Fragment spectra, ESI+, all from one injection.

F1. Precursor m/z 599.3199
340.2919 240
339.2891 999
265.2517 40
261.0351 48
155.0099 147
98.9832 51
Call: Composition C27H52O12P+; not identified further. tR 6.9 min.

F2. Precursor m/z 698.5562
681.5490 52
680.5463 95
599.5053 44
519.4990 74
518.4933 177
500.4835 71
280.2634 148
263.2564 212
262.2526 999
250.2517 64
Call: Composition C40H76NO8+; not identified further. A better scan would help confirm this. tR 10.1 min.

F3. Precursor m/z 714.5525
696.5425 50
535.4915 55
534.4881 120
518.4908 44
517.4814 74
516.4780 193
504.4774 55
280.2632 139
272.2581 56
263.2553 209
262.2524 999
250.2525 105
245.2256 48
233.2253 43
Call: Composition C40H76NO9+; not identified further. This ion alone may not settle the call. tR 10.0 min.

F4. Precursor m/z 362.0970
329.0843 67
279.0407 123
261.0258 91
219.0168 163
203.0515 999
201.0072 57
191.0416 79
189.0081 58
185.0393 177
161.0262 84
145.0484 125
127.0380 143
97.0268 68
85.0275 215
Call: By mass alone: 127.0380 C6H7O3+, 85.0275 C4H5O2+. tR 0.4 min.

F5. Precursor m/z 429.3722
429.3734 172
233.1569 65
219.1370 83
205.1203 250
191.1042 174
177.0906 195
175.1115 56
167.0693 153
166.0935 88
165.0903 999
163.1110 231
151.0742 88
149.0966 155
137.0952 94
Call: Composition C29H49O2+; not identified further. A better scan would help confirm this. (p = 0.94). tR 10.6 min.

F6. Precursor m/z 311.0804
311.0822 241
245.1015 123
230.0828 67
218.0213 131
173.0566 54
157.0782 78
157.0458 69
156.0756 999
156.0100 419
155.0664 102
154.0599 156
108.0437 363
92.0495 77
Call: Assigned ions: 156.0756 C6H10N3O2+, 156.0100 C6H6NO2S+, 154.0599 C6H8N3O2+, 108.0437 C6H6NO+. [M+H]+ of C12H14N4O4S, probably Sulfadimethoxine, COc1cc(NS(=O)(=O)c2ccc(N)cc2)nc(OC)n1. Class: Benzene and substituted derivatives. (p = 0.79). tR 4.4 min.
Possible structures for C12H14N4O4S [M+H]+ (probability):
Sulfadimethoxine, COc1cc(NS(=O)(=O)c2ccc(N)cc2)nc(OC)n1: 79%
sulphamoprine, COc1cc(OC)nc(NS(=O)(=O)c2ccc(N)cc2)n1: 9%
Sulfadoxine, COc1ncnc(NS(=O)(=O)c2ccc(N)cc2)c1OC: 5%
none of these: 7%

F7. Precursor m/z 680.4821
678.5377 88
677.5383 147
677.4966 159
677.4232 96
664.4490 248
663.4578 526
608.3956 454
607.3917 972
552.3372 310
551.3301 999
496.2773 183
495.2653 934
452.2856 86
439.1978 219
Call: Ion formula probably C42H67NO4P+. A better scan would help confirm this. tR 11.8 min.

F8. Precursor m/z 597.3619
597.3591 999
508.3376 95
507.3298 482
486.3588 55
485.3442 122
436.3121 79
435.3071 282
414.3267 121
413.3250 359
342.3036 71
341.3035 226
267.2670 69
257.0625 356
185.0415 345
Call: Mass differences fit C6H10O5 to 435.3071. tR 9.5 min.

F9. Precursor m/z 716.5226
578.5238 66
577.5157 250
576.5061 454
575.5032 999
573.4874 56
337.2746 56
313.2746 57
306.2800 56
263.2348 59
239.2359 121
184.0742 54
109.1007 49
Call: Main product ions: 577.5157 C37H69O4+, 239.2359 C16H31O+. Composition C39H75NO8P+; not identified further. tR 9.4 min.

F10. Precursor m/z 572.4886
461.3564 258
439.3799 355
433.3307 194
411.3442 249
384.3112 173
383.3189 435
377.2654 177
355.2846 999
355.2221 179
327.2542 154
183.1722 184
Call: Composition C33H66NO6+; not identified further. A better scan would help confirm this. tR 11.7 min.

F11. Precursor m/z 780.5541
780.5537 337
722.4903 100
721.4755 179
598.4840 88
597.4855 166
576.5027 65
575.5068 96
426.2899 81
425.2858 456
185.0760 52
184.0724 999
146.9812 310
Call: Mass differences fit C3H9N to 721.4755. Ion formula probably C42H80NNaO8P+. (p = 0.62). tR 8.7 min.

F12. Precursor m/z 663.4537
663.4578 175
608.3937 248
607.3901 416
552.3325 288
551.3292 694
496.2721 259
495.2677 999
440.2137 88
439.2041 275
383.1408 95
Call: Composition C42H64O4P+; not identified further. A better scan would help confirm this. tR 11.8 min.

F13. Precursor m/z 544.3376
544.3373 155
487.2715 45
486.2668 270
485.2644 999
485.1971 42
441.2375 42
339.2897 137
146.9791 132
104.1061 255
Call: Composition C26H52NNaO7P+; not identified further. tR 7.2 min.

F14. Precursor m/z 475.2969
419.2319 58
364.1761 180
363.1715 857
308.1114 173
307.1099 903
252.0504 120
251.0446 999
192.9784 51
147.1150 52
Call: Ion formula probably C28H44O4P+. A better scan would help confirm this. tR 8.2 min.

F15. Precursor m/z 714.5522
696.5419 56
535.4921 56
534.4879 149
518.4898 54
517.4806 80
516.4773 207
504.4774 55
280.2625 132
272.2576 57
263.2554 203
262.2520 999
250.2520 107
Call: Tentatively the lipid HexCer 34:2;O3 (C40H75NO9, [M+H]+). (p = 0.53). tR 10.0 min.

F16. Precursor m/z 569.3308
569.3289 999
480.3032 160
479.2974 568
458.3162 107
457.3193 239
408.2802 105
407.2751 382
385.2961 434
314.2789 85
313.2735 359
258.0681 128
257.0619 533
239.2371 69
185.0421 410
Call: Mass differences fit C6H10O5 to 407.2751. tR 8.9 min.

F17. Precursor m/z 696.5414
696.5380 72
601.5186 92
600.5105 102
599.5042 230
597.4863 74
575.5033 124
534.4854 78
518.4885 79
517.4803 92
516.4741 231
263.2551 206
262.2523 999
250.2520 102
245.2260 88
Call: Mass differences fit C6H12O6 to 516.4741. Composition C40H74NO8+; not identified further. A better scan would help confirm this. tR 10.0 min.

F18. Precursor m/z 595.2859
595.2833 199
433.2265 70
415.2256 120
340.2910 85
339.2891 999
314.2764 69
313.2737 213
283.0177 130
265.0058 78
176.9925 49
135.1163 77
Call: Ion formula probably C25H49NaO12P+. A better scan would help confirm this. tR 6.8 min.

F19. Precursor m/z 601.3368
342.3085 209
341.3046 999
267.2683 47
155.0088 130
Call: Composition C27H54O12P+; not identified further. A better scan would help confirm this. tR 7.4 min.

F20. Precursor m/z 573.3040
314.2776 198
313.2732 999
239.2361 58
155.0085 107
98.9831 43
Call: Peaks explained: 239.2361 C16H31O+, 155.0085 C3H8O5P+, 98.9831 H4O4P+. Composition C25H50O12P+; not identified further. tR 6.8 min.

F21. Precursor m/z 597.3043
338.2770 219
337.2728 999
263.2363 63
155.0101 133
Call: Tentatively the lipid LPI 18:2 (C27H49O12P, [M+H]+). (p = 0.67). tR 6.6 min.

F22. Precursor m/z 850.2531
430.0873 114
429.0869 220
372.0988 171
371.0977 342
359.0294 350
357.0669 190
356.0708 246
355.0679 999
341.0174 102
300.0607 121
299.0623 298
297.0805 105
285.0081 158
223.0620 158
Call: Likely siloxane background ion. (p = 0.95). tR 11.0 min.

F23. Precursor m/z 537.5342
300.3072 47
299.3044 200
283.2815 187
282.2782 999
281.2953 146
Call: [M+H]+ of C34H68N2O2; a weak lead is N-[2-(hexadecanoylamino)ethyl]hexadecanamide, CCCCCCCCCCCCCCCC(=O)NCCNC(=O)CCCCCCCCCCCCCCC or something close to it. Class: Fatty Acyls. (p = 0.68). tR 11.9 min.
Possible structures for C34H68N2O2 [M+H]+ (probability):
N-[2-(hexadecanoylamino)ethyl]hexadecanamide, CCCCCCCCCCCCCCCC(=O)NCCNC(=O)CCCCCCCCCCCCCCC: 68%
none of these: 32%

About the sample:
Source given for the study: food metagenome
Mass spectrometer: maXis
Preparation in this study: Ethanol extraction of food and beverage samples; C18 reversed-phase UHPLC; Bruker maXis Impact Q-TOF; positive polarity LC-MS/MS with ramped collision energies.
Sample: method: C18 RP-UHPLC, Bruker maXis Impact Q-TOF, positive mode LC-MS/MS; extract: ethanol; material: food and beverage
Dataset: Global Foodomics dataset 3500
Tags: food
